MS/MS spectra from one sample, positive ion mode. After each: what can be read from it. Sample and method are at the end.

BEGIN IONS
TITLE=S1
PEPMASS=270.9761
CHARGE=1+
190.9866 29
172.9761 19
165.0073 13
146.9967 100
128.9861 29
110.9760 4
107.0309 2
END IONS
Reads as inorganic or metal-containing ion. (p = 0.80). RT 1.5 min.

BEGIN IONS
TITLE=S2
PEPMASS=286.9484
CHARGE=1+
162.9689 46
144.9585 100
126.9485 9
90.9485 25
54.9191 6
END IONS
Reads as inorganic or metal-containing ion. (p = 0.80). RT 1.4 min.

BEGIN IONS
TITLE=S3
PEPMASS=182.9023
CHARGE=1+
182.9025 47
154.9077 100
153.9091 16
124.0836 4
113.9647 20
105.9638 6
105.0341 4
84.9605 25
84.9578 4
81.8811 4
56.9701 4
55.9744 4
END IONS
Reads as inorganic or metal-containing ion. (p = 0.80). RT 0.5 min.

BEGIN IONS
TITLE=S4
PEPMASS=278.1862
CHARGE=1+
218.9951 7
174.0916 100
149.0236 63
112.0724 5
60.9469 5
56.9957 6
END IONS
Tentative composition C15H24N3O2+. (p = 0.52). RT 8.0 min.
Fragment ions: m/z 174.0916 C11H12NO+

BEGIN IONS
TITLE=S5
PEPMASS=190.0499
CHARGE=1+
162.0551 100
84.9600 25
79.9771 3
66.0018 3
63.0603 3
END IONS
Ion C10H8NO3+, likely [M+H]+ of C10H7NO3; structure open. (p = 0.89). RT 6.5 min.
Ranked candidates for C10H7NO3 [M+H]+: Kynurenic acid, O=C(O)c1cc(=O)c2ccccc2[nH]1 (41%) | (8-hydroxyquinolin-2-yl) formate, O=COc1ccc2cccc(O)c2n1 (5%) | none of these (54%)
Fragment ions: m/z 162.0551 C9H8NO2+ (CO lost)

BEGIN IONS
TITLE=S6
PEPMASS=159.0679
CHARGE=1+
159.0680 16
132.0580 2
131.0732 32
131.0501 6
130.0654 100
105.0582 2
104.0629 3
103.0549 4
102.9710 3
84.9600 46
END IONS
Losses from the precursor: CO to 131.0732. RT 7.9 min.

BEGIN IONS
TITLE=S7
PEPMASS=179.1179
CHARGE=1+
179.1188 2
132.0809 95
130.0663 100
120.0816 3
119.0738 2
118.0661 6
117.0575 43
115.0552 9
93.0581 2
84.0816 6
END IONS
Composition C10H15N2O+; not identified further. Class: Pyridines and derivatives. (p = 1.00). RT 2.9 min.
Fragment ions: m/z 84.0816 C5H10N+ (C5H5NO lost) | m/z 115.0552 C9H7+ (CH8N2O lost) | m/z 117.0575 C8H7N+• | m/z 118.0661 C8H8N+ (C2H7NO lost) | m/z 132.0809 C9H10N+ (CH5NO lost) | m/z 179.1188 C10H15N2O+ (precursor)

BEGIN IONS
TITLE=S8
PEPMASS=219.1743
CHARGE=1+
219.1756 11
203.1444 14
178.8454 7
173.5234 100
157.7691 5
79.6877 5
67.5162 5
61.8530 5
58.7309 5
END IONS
Tentative composition C15H23O+. A better scan would help confirm this. Much of the strong signal is not assigned to this ion. RT 4.3 min.

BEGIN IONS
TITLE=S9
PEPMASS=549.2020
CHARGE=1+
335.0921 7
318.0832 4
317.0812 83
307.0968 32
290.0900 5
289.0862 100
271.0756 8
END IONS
Candidate ion formulas, none certain: C33H29N2O6+ (95% of fragment height); C29H35NaO7P+ (100% of fragment height). If right, neutral C33H28N2O6, [M+H]+. Under C33H29N2O6+: assigned ions: 335.0921 C20H15O5+, 317.0812 C20H13O4+, 307.0968 C19H15O4+, 289.0862 C19H13O3+, 271.0756 C19H11O2+. RT 7.9 min.

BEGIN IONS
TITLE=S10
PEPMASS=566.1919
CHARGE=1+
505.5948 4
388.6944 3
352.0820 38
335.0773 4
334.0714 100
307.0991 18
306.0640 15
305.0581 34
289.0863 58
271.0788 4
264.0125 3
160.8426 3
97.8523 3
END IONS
Candidate ion formulas, none certain: C28H34NNaO8P+ (86% of fragment height). RT 7.9 min.

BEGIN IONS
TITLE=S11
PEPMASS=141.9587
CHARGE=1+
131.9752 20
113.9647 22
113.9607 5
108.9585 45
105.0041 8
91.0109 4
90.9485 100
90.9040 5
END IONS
Reads as inorganic or metal-containing ion. (p = 0.80). RT 0.1 min.

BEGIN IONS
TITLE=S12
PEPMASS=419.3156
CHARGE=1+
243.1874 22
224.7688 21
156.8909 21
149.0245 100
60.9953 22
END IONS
Tentative composition C26H43O4+. RT 6.5 min.

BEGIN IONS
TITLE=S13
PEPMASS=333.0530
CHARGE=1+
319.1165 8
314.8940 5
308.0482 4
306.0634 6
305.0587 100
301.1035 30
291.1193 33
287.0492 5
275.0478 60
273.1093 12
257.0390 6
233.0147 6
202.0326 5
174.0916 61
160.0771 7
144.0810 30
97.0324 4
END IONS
Losses from the precursor: CO to 305.0587. Candidate ion formulas, none certain: C15H13N2O5S+ (55% of fragment height). RT 7.9 min.

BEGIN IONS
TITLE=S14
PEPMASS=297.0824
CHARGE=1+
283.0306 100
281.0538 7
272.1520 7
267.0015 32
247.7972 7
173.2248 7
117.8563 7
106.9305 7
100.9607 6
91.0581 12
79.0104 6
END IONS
Reads as metal adduct ion. (p = 0.63). RT 0.8 min.

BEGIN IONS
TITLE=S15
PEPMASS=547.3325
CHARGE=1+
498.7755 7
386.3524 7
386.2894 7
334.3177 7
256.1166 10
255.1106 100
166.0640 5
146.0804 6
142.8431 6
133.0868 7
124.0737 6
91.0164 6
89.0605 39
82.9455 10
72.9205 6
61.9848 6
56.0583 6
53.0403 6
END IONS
Composition C24H51O13+; not identified further. A better scan would help confirm this. Much of the strong signal is not assigned to this ion. RT 7.8 min.

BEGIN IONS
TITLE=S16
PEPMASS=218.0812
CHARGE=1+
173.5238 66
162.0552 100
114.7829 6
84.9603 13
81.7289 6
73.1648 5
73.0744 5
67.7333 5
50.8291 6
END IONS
Ion C12H12NO3+, likely [M+H]+ of C12H11NO3; structure open. (p = 0.74). RT 8.3 min.
Fragment ions: m/z 162.0552 C9H8NO2+ (C3H4O lost)

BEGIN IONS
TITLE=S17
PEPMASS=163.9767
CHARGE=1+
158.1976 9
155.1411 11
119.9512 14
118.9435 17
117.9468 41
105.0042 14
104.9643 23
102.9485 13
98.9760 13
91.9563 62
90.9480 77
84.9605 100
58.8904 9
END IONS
Reads as inorganic or metal-containing ion. (p = 0.80). RT 7.9 min.

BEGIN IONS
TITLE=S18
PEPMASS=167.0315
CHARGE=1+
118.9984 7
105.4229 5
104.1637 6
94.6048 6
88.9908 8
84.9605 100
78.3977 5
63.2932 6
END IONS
Tentative composition C6H8NaO4+. Much of the strong signal is not assigned to this ion. RT 5.7 min.

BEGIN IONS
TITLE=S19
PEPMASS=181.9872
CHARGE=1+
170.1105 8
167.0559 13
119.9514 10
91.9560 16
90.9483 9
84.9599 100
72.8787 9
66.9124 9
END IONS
Reads as inorganic or metal-containing ion. (p = 0.80). RT 5.1 min.

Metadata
Instrument: Thermo Fusion
Sample metadata: material: metabolite standards; run type: standard
Study: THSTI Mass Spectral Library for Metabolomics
Tags: metabolomics, standards
Accession: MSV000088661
